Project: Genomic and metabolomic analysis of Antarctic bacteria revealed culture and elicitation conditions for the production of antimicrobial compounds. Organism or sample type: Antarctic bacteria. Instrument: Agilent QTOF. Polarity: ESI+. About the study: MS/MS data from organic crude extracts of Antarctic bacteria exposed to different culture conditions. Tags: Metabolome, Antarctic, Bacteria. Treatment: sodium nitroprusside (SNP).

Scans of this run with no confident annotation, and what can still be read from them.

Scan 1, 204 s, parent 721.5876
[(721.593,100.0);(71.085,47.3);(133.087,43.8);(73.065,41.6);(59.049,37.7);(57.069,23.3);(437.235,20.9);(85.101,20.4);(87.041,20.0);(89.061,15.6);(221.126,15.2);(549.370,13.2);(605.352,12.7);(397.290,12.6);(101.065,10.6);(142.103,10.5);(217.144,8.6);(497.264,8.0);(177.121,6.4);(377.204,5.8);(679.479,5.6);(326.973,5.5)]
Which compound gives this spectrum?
Tentative composition C51H77O2+. This scan alone may not settle the call.

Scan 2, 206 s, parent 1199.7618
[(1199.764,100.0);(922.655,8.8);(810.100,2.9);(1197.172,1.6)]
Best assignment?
[M+Na]+ of C73H108O12; best candidate, uncertain: Antioxidant 1010, CC(C)(C)c1cc(CCC(=O)OCC(COC(=O)CCc2cc(C(C)(C)C)c(O)c(C(C)(C)C)c2)(COC(=O)CCc2cc(C(C)(C)C)c(O)c(C(C)(C)C)c2)COC(=O)CCc2cc(C(C)(C)C)c(O)c(C(C)(C)C)c2)cc(C(C)(C)C)c1O. This scan alone may not settle the call.
Chance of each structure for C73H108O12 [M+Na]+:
  Antioxidant 1010, CC(C)(C)c1cc(CCC(=O)OCC(COC(=O)CCc2cc(C(C)(C)C)c(O)c(C(C)(C)C)c2)(COC(=O)CCc2cc(C(C)(C)C)c(O)c(C(C)(C)C)c2)COC(=O)CCc2cc(C(C)(C)C)c(O)c(C(C)(C)C)c2)cc(C(C)(C)C)c1O, p=64%
  something else, p=36%

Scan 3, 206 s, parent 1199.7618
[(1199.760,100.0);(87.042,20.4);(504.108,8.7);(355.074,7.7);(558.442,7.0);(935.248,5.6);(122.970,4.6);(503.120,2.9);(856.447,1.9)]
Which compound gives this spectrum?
Composition C73H108NaO12+; not identified further. This scan alone may not settle the call.

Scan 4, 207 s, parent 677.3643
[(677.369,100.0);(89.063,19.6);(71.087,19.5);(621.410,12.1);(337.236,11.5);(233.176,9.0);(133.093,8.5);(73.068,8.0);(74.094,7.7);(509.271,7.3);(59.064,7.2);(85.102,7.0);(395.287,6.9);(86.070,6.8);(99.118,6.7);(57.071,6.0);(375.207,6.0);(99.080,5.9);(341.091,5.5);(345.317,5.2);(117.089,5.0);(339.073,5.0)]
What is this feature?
Tentative composition C41H49N4O5+. This scan alone may not settle the call.
Annotated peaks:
  m/z 71.087 C5H11+
  m/z 85.102 C6H13+
  m/z 86.070 C3H8N3+
  m/z 99.080 C6H11O+
  m/z 341.091 C21H13N2O3+
  m/z 395.287 C22H39N2O4+
  m/z 677.369 precursor

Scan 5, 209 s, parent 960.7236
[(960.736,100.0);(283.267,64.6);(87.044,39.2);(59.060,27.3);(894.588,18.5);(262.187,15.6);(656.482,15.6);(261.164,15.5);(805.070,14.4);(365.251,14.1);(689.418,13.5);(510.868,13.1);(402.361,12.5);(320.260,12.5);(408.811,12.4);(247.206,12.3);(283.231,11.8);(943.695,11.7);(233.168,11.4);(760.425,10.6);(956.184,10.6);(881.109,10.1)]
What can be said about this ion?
Precursor loses NH3 to 943.695. Low-mass fragments fit 87.044 C4H7O2+, 59.060 C2H7N2+. No confident formula. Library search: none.

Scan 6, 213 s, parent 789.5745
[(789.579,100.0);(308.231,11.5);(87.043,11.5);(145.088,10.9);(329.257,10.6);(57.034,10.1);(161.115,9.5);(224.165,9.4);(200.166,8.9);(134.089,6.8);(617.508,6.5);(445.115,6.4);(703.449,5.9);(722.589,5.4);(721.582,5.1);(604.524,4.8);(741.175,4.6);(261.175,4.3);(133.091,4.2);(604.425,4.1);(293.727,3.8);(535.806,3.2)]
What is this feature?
Low-mass fragments fit 87.043 C4H7O2+, 57.034 C3H5O+. No confident formula. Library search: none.

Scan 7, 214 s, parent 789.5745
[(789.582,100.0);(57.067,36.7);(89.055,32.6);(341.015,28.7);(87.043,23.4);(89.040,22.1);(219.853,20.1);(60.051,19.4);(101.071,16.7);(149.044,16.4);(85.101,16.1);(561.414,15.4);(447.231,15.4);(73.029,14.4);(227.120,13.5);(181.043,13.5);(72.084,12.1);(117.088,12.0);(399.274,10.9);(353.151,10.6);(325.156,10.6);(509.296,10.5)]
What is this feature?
Low-mass fragments fit 101.071 C4H9N2O+, 87.043 C4H7O2+, 85.101 C6H13+, 73.029 C3H5O2+. No confident formula. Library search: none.

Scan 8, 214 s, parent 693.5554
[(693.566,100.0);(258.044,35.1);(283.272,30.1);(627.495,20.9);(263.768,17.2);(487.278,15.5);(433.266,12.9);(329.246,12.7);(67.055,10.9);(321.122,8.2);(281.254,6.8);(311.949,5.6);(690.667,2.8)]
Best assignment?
Tentative composition C40H78NaO7+. This scan alone may not settle the call.

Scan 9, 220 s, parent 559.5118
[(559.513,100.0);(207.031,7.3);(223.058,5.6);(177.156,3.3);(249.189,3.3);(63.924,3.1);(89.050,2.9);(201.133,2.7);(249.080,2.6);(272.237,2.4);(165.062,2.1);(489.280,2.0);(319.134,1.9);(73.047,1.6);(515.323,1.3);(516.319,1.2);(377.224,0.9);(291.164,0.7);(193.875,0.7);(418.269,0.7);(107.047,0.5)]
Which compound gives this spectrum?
Composition C34H68N2NaO2+; not identified further. This ion alone may not settle the call.

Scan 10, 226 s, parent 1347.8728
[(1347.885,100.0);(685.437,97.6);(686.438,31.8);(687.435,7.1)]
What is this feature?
Composition C84H126NaO8P2+; not identified further. This ion alone may not settle the call. Much of the strong signal is not assigned to this ion.

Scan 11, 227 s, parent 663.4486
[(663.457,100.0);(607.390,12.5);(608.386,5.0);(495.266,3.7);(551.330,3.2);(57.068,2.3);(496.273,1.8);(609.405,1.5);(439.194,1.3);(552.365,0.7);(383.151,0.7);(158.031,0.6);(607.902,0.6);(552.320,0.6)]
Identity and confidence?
Likely Tris(2,4-di-tert-butylphenyl)phosphate, CC(C)(C)c1ccc(OP(=O)(Oc2ccc(C(C)(C)C)cc2C(C)(C)C)Oc2ccc(C(C)(C)C)cc2C(C)(C)C)c(C(C)(C)C)c1 (C42H63O4P, [M+H]+).
Chance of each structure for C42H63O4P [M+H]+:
  Tris(2,4-di-tert-butylphenyl)phosphate, CC(C)(C)c1ccc(OP(=O)(Oc2ccc(C(C)(C)C)cc2C(C)(C)C)Oc2ccc(C(C)(C)C)cc2C(C)(C)C)c(C(C)(C)C)c1, p=87%
  something else, p=13%
Annotated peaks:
  m/z 57.068 C4H9+
  m/z 495.266 C30H40O4P+
  m/z 551.330 C34H48O4P+
  m/z 607.390 C38H56O4P+ (loss of C4H8)
  m/z 609.405 C38H58O4P+ (loss of C4H6)
  m/z 663.457 precursor

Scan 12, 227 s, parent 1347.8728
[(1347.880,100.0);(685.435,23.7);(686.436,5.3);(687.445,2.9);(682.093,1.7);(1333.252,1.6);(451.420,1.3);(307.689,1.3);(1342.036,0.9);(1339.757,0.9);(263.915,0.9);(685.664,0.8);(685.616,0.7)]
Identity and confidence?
Composition C84H126NaO8P2+; not identified further. This ion alone may not settle the call.

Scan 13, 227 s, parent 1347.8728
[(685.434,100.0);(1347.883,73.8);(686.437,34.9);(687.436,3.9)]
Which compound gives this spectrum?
Composition C84H126NaO8P2+; not identified further. This ion alone may not settle the call. Much of the strong signal is not assigned to this ion.

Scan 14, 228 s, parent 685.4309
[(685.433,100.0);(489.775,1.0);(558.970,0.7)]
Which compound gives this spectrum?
Composition C42H63NaO4P+; not identified further. This ion alone may not settle the call.

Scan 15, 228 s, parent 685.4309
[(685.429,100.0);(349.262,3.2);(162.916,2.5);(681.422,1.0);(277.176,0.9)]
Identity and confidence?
Tentative composition C42H63NaO4P+. This ion alone may not settle the call.

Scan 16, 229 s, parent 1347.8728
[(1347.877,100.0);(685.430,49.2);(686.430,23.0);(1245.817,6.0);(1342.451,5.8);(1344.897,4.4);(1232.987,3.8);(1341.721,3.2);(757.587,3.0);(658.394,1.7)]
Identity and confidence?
Composition C84H126NaO8P2+; not identified further. This ion alone may not settle the call.

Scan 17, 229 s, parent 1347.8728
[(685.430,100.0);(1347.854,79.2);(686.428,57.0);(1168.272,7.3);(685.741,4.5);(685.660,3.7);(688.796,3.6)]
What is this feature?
Composition C84H126NaO8P2+; not identified further. This ion alone may not settle the call. Much of the strong signal is not assigned to this ion.

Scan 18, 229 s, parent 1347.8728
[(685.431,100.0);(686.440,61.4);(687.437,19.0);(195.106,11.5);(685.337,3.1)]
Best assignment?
Composition C84H126NaO8P2+; not identified further. This ion alone may not settle the call. Much of the strong signal is not assigned to this ion.

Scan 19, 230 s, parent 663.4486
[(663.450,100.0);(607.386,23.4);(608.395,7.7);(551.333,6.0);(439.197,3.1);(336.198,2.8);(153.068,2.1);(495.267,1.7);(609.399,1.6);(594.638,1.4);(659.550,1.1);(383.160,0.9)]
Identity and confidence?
Likely formula C42H63O4P ([M+H]+, ion C42H64O4P+). This scan alone may not settle the call.
Chance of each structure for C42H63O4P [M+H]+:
  Tris(2,4-di-tert-butylphenyl)phosphate, CC(C)(C)c1ccc(OP(=O)(Oc2ccc(C(C)(C)C)cc2C(C)(C)C)Oc2ccc(C(C)(C)C)cc2C(C)(C)C)c(C(C)(C)C)c1, p=17%
  tris(2,6-ditert-butylphenyl) phosphate, CC(C)(C)c1cccc(C(C)(C)C)c1OP(=O)(Oc1c(C(C)(C)C)cccc1C(C)(C)C)Oc1c(C(C)(C)C)cccc1C(C)(C)C, p=3%
  something else, p=80%
Annotated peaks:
  m/z 495.267 C30H40O4P+
  m/z 607.386 C38H56O4P+ (loss of C4H8)
  m/z 663.450 precursor

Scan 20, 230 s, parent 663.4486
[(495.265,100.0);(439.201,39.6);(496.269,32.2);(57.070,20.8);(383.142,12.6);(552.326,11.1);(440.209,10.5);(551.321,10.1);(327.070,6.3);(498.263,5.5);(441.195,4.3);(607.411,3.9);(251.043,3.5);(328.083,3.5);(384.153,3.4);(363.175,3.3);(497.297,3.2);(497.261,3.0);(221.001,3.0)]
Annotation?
Low-mass fragments fit 57.070 C4H9+. No confident formula. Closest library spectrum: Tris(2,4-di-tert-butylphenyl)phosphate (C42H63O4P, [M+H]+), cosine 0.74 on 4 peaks; too weak to name it.

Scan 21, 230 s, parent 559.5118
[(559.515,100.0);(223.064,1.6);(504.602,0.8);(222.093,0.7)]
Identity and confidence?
Composition C34H68N2NaO2+; not identified further. This ion alone may not settle the call.

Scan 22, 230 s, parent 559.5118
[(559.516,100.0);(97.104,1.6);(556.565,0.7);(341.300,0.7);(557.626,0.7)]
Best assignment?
Composition C34H68N2NaO2+; not identified further. This ion alone may not settle the call.
